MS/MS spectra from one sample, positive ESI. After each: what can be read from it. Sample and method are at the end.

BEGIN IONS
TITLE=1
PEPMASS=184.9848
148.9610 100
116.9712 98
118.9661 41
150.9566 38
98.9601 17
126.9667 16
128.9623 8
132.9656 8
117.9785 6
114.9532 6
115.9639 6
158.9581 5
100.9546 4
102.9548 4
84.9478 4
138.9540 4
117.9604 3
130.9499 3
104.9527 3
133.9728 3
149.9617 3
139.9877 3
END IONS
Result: Reads as inorganic or metal-containing ion. Eluted at 732 s.

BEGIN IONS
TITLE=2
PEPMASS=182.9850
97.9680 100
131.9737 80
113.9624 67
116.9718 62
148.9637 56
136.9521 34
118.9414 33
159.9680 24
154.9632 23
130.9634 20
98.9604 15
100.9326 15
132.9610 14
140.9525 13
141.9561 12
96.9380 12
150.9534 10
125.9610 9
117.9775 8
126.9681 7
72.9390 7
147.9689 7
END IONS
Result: Reads as inorganic or metal-containing ion. Eluted at 741 s.

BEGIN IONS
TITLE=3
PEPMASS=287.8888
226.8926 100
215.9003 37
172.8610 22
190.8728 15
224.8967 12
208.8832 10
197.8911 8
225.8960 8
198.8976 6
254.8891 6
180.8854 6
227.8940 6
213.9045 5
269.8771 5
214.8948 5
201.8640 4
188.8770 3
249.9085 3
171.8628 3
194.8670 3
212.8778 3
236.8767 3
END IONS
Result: Reads as inorganic or metal-containing ion. Eluted at 742 s.

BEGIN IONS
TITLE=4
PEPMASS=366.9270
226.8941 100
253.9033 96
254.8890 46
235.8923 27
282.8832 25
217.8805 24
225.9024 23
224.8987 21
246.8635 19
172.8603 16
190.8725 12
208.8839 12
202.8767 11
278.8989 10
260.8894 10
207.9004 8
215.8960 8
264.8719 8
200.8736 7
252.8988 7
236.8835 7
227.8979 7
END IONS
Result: Reads as inorganic or metal-containing ion. Eluted at 743 s.

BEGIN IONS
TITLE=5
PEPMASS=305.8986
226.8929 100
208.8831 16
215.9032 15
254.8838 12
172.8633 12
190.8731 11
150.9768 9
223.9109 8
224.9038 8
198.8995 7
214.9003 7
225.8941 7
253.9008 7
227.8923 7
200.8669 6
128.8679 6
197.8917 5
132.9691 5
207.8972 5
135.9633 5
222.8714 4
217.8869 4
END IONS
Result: Reads as inorganic or metal-containing ion. Eluted at 744 s.

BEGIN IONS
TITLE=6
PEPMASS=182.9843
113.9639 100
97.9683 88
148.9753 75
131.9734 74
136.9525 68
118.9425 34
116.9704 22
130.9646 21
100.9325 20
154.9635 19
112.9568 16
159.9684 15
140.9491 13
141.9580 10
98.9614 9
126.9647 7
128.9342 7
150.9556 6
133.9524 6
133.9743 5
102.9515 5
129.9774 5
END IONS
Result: Reads as inorganic or metal-containing ion. Eluted at 747 s.

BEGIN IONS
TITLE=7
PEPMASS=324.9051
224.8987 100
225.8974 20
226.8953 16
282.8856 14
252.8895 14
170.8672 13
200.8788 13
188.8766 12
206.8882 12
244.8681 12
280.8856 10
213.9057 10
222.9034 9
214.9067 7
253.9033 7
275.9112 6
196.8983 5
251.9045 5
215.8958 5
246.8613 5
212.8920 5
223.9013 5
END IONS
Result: Reads as inorganic or metal-containing ion. A better scan would help confirm this. Eluted at 748 s.

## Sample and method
Sample origin: Homo sapiens
Mass spectrometer: maXis
Sample metadata: material: plasma
Project: S aureus infection biomarkers
Tags: GNPS, Metabolomics, plasma, human
MassIVE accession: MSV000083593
